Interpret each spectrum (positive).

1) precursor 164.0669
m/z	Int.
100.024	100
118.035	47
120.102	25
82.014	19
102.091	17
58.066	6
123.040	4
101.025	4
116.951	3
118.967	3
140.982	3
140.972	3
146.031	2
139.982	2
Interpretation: Likely magnesium adduct ion: MgC6H10N3O+. RT = 0.2 min

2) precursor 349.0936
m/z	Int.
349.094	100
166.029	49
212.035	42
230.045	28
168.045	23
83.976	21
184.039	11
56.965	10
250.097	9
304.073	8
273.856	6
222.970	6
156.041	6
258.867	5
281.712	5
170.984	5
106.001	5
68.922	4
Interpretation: Neutral losses: CH3NO to 304.073. Candidate ion formulas, none certain: C18H13N4O4+ (score 0.36, explains 64%). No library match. RT = 0.3 min

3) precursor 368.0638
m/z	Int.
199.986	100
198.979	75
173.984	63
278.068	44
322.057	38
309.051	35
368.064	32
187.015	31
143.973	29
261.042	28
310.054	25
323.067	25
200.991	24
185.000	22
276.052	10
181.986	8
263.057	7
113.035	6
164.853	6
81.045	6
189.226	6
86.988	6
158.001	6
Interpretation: Formula: undetermined. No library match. RT = 0.3 min

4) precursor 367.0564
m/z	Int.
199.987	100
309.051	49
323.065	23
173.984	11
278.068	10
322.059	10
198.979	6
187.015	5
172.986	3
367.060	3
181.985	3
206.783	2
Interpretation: Candidate ion formulas, none certain: C9H21O11P2+ (score 0.48, explains 87%). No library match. RT = 0.3 min

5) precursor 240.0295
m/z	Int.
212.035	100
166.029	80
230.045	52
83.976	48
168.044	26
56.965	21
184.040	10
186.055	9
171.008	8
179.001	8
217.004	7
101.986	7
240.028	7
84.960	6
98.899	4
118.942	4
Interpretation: Neutral losses: CO to 212.035, C2H2O3 to 166.029. Formula: undetermined. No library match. RT = 0.3 min

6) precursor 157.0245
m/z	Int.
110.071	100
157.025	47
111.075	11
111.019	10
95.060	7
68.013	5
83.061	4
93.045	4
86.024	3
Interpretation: C5H5N2O4+; most likely C5H4N2O4 as [M+H]+. No structure assigned. Much of the strong signal is not assigned to this ion. RT = 0.3 min

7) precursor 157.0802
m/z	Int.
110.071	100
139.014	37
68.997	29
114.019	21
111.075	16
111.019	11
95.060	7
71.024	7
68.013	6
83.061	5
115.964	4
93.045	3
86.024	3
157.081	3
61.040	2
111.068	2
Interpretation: Formula: undetermined. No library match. RT = 0.3 min

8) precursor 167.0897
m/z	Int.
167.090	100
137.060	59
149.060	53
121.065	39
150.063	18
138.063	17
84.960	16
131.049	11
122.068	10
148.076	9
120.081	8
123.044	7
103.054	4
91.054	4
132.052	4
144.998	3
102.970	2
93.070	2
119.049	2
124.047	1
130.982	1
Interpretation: Tentatively Norsalsolinol, Oc1cc2c(cc1O)CNCC2 (C9H11NO2, [M+H]+). Likely class: Tetrahydroisoquinolines. The selected precursor is its M+1 isotope peak. RT = 0.3 min

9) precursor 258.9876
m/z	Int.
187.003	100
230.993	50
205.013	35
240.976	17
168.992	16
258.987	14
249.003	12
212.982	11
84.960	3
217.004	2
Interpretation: Neutral losses: H2O to 240.976, CO to 230.993, CH2O2 to 212.982. Candidate ion formulas, none certain: C6H9KN2O5P+ (score 0.23, explains 78%). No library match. RT = 0.4 min

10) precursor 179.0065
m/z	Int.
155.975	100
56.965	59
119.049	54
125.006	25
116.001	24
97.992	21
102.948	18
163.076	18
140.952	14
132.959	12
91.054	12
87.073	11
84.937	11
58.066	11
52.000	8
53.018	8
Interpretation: Tentative composition C5H4N2NaO4+. Another ion of the same compound would help confirm this. Much of the strong signal is not assigned to this ion. RT = 0.4 min

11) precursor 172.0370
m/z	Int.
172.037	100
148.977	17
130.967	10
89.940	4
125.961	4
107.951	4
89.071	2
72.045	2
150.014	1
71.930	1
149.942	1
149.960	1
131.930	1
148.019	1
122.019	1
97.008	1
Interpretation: Reads as inorganic or metal-containing ion. RT = 0.4 min

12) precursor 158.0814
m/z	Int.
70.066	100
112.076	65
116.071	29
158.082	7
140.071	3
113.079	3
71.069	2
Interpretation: Likely N-acetylproline, CC(=O)N1CCCC1C(=O)O (C7H11NO3, [M+H]+). RT = 0.5 min.
Assigned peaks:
- 70.066 C4H8N+ pyrrolinium (proline/pyrrolidine immonium)
- 112.076 C6H10NO+ loss of CH2O2
- 116.071 C5H10NO2+ loss of C2H2O
- 158.082 C7H12NO3+ precursor
Ranked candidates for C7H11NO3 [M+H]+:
- N-acetylproline, CC(=O)N1CCCC1C(=O)O 82%
- something else 18%

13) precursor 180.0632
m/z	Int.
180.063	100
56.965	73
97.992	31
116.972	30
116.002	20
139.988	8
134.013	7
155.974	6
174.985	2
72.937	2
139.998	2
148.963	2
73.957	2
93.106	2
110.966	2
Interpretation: The ion is C7H11NNaO3+. Another ion of the same compound would help confirm this. Much of the strong signal is not assigned to this ion. RT = 0.5 min

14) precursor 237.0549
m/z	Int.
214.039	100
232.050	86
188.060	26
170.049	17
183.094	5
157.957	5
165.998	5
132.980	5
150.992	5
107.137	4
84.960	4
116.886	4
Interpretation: Reads as metal adduct ion. RT = 0.5 min

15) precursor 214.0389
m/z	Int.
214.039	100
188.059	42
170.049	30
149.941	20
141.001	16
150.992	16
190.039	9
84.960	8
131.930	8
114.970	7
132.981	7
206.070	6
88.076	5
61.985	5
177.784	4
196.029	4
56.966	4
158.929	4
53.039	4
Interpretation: Neutral losses: H2O to 196.029, CO2 to 170.049. Formula: undetermined. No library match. RT = 0.5 min

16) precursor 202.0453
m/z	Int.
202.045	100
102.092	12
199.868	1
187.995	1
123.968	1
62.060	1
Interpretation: Formula: undetermined. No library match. RT = 0.6 min

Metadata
Acquired on: Q Exactive
Preparation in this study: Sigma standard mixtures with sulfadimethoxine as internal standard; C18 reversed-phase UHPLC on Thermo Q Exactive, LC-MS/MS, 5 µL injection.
This injection: method: C18 reversed-phase UHPLC, Q Exactive, LC-MS/MS; run type: standard; material: Sigma chemical standard mixture
Project: ONR - Primary - Standards
